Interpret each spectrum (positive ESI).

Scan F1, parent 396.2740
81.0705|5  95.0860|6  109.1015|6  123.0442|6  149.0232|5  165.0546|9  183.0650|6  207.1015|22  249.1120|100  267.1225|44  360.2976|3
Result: Best ion formula, uncertain: C22H38NO5+. Some main peaks are unassigned, so the spectrum may be mixed. Observed at 10.7 min.

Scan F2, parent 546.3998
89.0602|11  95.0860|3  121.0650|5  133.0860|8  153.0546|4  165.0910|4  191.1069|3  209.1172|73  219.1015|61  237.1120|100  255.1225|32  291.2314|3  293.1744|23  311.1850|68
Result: Tentatively CCCCCCCCCc1ccc(OCCOCCOCCOCCOCCOCCOCCO)cc1 or a related isomer (C29H52O8, [M+NH4]+). Observed at 10.7 min.
Structure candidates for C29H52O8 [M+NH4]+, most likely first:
- CCCCCCCCCc1ccc(OCCOCCOCCOCCOCCOCCOCCO)cc1 0.10
- CCCCCCC(C)(C)c1ccc(OCCOCCOCCOCCOCCOCCOCCO)cc1 0.06
- none of these 0.84
Annotated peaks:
- 293.1744 C17H25O4+
- 255.1225 C13H19O5+
- 237.1120 C13H17O4+
- 219.1015 C13H15O3+
- 209.1172 C12H17O3+
- 121.0650 C8H9O+

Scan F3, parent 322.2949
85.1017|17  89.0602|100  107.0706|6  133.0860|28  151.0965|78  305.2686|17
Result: Tentatively 2-[2-(2-undecoxyethoxy)ethoxy]ethanol, CCCCCCCCCCCOCCOCCOCCO or a related isomer (C17H36O4, [M+NH4]+). Observed at 10.6 min.
Structure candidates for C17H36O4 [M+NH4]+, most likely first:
- 2-[2-(2-undecoxyethoxy)ethoxy]ethanol, CCCCCCCCCCCOCCOCCOCCO 0.69
- 2-[2-[2-(9-methyldecoxy)ethoxy]ethoxy]ethanol, CC(C)CCCCCCCCOCCOCCOCCO 0.07
- none of these 0.24
Annotated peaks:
- 305.2686 C17H37O4+
- 151.0965 C6H15O4+
- 107.0706 C4H11O3+
- 85.1017 C6H13+

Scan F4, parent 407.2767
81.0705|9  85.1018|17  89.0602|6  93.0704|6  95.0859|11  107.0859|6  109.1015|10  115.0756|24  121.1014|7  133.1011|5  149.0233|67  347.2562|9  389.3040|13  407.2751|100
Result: Likely formula C22H40O5 ([M+Na]+, ion C22H40NaO5+). This ion alone may not settle the call. Observed at 10.6 min.
Annotated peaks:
- 407.2751 precursor
- 347.2562 C20H36NaO3+
- 115.0756 C6H11O2+
- 109.1015 C8H13+
- 107.0859 C8H11+
- 95.0859 C7H11+
- 93.0704 C7H9+
- 85.1018 C6H13+
- 81.0705 C6H9+

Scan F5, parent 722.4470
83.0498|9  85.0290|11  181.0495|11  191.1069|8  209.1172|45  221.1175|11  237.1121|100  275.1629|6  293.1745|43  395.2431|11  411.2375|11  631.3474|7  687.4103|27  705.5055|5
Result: Best ion formula, uncertain: C39H64NO11+. Observed at 10.8 min.
Annotated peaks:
- 687.4103 C39H59O10+
- 411.2375 C22H35O7+
- 395.2431 C22H35O6+
- 293.1745 C17H25O4+
- 237.1121 C13H17O4+
- 221.1175 C13H17O3+
- 209.1172 C12H17O3+
- 191.1069 C12H15O2+
- 181.0495 C9H9O4+
- 85.0290 C4H5O2+
- 83.0498 C5H7O+

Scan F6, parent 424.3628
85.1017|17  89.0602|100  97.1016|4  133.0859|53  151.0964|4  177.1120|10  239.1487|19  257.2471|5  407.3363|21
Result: [M+NH4]+ of C22H46O6; probably Laureth-5, CCCCCCCCCCCCOCCOCCOCCOCCOCCO or a near isomer. Observed at 10.9 min.
Structure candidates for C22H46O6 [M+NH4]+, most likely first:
- Laureth-5, CCCCCCCCCCCCOCCOCCOCCOCCOCCO 0.82
- none of these 0.18
Annotated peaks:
- 407.3363 C22H47O6+
- 239.1487 C10H23O6+
- 151.0964 C6H15O4+
- 85.1017 C6H13+

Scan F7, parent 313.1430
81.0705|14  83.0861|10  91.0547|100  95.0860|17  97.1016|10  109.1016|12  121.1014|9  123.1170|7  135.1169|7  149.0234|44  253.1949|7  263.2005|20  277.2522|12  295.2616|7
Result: Tentatively Benzyl butyl phthalate, CCCCOC(=O)c1ccccc1C(=O)OCc1ccccc1 or a related isomer (C19H20O4, [M+H]+). Observed at 10.5 min.
Annotated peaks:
- 149.0234 C8H5O3+
- 135.1169 C10H15+
- 123.1170 C9H15+
- 109.1016 C8H13+
- 97.1016 C7H13+
- 95.0860 C7H11+
- 91.0547 C7H7+
- 83.0861 C6H11+
- 81.0705 C6H9+

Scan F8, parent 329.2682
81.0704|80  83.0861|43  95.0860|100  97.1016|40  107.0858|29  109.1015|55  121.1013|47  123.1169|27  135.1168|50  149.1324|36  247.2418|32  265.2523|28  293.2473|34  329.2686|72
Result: [M+H]+ of C19H36O4; probably Nonadecandioic acid, O=C(O)CCCCCCCCCCCCCCCCCC(=O)O or a near isomer. Likely class: Fatty Acyls. Observed at 10.6 min.
Structure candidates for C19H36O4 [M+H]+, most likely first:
- Nonadecandioic acid, O=C(O)CCCCCCCCCCCCCCCCCC(=O)O 0.73
- none of these 0.27
Annotated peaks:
- 329.2686 precursor
- 293.2473 C19H33O2+
- 265.2523 C18H33O+
- 247.2418 C18H31+
- 149.1324 C11H17+
- 135.1168 C10H15+
- 123.1169 C9H15+
- 109.1015 C8H13+
- 107.0858 C8H11+
- 97.1016 C7H13+
- 95.0860 C7H11+
- 83.0861 C6H11+
- 81.0704 C6H9+

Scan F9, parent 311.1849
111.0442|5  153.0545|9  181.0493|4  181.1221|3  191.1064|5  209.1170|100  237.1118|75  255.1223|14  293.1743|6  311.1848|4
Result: Best ion formula, uncertain: C17H27O5+. Observed at 10.7 min.
Annotated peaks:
- 311.1848 precursor
- 293.1743 C17H25O4+
- 255.1223 C13H19O5+
- 237.1118 C13H17O4+
- 209.1170 C12H17O3+
- 191.1064 C12H15O2+
- 181.0493 C9H9O4+
- 153.0545 C8H9O3+
- 111.0442 C6H7O2+

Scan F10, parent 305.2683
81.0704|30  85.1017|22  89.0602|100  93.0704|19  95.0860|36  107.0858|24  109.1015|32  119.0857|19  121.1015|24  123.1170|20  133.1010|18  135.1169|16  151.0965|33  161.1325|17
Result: Best ion formula, uncertain: C17H37O4+. Observed at 10.7 min.
Annotated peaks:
- 161.1325 C12H17+
- 151.0965 C6H15O4+
- 135.1169 C10H15+
- 123.1170 C9H15+
- 119.0857 C9H11+
- 109.1015 C8H13+
- 107.0858 C8H11+
- 95.0860 C7H11+
- 93.0704 C7H9+
- 85.1017 C6H13+
- 81.0704 C6H9+

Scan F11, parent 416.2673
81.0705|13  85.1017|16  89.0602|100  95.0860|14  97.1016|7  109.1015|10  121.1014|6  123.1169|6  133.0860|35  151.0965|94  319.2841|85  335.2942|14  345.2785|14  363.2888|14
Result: Tentatively 2-[2-(2-dodecoxyethoxy)ethoxy]ethyl hydrogen sulfate, CCCCCCCCCCCCOCCOCCOCCOS(=O)(=O)O or a related isomer (C18H38O7S, [M+NH4]+). Likely class: Organic sulfuric acids and derivatives. Observed at 10.5 min.
Structure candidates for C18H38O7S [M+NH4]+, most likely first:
- 2-[2-(2-dodecoxyethoxy)ethoxy]ethyl hydrogen sulfate, CCCCCCCCCCCCOCCOCCOCCOS(=O)(=O)O 0.66
- none of these 0.34
Annotated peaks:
- 319.2841 C18H39O4+
- 151.0965 C6H15O4+
- 123.1169 C9H15+
- 109.1015 C8H13+
- 97.1016 C7H13+
- 95.0860 C7H11+
- 89.0602 C4H9O2+
- 85.1017 C6H13+
- 81.0705 C6H9+

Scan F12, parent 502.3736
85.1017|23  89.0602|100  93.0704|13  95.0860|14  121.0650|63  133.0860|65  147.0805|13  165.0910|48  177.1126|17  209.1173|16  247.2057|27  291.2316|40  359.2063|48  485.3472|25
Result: Tentatively CCCCCCCCCc1ccc(OCCOCCOCCOCCOCCOCCO)cc1 or a related isomer (C27H48O7, [M+NH4]+). Observed at 10.7 min.
Structure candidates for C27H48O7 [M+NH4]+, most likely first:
- CCCCCCC(C)(C)c1ccc(OCCOCCOCCOCCOCCOCCO)cc1 0.21
- CCCCCCCCCc1ccc(OCCOCCOCCOCCOCCOCCO)cc1 0.14
- none of these 0.65
Annotated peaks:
- 485.3472 C27H49O7+
- 359.2063 C18H31O7+
- 247.2057 C17H27O+
- 209.1173 C12H17O3+
- 165.0910 C10H13O2+
- 147.0805 C10H11O+
- 121.0650 C8H9O+
- 95.0860 C7H11+
- 93.0704 C7H9+
- 85.1017 C6H13+

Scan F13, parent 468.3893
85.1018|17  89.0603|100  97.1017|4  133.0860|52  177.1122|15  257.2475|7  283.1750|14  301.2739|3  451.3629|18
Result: Likely formula C24H50O7 ([M+NH4]+, ion C24H54NO7+). Observed at 10.9 min.
Structure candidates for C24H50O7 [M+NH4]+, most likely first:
- Hexaethylene glycol monododecyl ether, CCCCCCCCCCCCOCCOCCOCCOCCOCCOCCO 0.38
- CCCCCCCCCCC(C)OCCOCCOCCOCCOCCOCCO (in silico) 0.05
- none of these 0.57
Annotated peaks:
- 451.3629 C24H51O7+
- 283.1750 C12H27O7+
- 257.2475 C16H33O2+
- 97.1017 C7H13+
- 85.1018 C6H13+

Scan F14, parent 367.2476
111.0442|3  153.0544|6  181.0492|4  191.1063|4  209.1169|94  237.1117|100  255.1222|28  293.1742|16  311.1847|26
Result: Likely formula C21H34O5 ([M+H]+, ion C21H35O5+). Observed at 10.7 min.
Annotated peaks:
- 255.1222 C13H19O5+
- 237.1117 C13H17O4+
- 209.1169 C12H17O3+
- 181.0492 C9H9O4+
- 153.0544 C8H9O3+

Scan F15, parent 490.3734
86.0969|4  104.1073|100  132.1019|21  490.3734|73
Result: [M+H]+ of C26H51NO7; probably LDGCC 16:0, CCCCCCCCCCCCCCCC(=O)OCC(O)COC(OCC[N+](C)(C)C)C(=O)[O-] or a near isomer. Observed at 10.5 min.
Structure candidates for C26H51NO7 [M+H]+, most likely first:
- LDGCC 16:0, CCCCCCCCCCCCCCCC(=O)OCC(O)COC(OCC[N+](C)(C)C)C(=O)[O-] 0.84
- none of these 0.16
Annotated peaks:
- 490.3734 precursor
- 132.1019 C6H14NO2+
- 104.1073 C5H14NO+

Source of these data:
Source given for the study: environmental samples
Acquired on: Q Exactive
This injection: treatment: xenobiotic mix spike; dose: 100 ng; time: 20 h; material: seawater extracted on PPL resin; storage ph: 7; setting: coastal seawater pier
Study: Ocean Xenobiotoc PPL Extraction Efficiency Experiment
